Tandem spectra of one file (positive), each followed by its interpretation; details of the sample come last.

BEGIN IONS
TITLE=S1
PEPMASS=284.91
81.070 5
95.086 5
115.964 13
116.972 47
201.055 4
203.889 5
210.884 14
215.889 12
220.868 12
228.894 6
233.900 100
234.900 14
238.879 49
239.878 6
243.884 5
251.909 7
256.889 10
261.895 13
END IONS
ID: Reads as inorganic or metal-containing ion. Observed at 393 s.

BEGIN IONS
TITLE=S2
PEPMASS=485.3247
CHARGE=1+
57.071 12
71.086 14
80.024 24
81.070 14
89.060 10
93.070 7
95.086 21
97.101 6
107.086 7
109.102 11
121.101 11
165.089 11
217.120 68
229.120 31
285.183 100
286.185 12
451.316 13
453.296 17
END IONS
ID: Fragments with one fitting formula: 109.102 C8H13+, 107.086 C8H11+, 97.101 C7H13+, 95.086 C7H11+, 93.070 C7H9+, 89.060 C4H9O2+, 81.070 C6H9+, 71.086 C5H11+. Observed at 394 s.

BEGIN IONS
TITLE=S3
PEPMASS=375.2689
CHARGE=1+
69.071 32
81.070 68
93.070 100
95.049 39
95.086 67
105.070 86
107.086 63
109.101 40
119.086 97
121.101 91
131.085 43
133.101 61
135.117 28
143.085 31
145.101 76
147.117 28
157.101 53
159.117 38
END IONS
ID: Fragments with one fitting formula: 159.117 C12H15+, 157.101 C12H13+, 147.117 C11H15+, 145.101 C11H13+, 143.085 C11H11+, 131.085 C10H11+, 119.086 C9H11+, 109.101 C8H13+, 107.086 C8H11+, 105.070 C8H9+, 95.086 C7H11+, 95.049 C6H7O+, 93.070 C7H9+, 81.070 C6H9+, 69.071 C5H9+. Observed at 395 s.

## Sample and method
Organism or sample type: Euphorbiaceae
MS platform: Q-Exactive Plus
Study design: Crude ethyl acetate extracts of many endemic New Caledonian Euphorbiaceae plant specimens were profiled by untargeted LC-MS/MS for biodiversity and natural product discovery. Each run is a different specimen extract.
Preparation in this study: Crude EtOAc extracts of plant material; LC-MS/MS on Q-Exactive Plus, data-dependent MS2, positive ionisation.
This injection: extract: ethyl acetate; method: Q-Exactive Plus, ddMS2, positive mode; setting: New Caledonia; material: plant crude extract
Dataset: New Caledonian Euphorbiaceae part2
Accession: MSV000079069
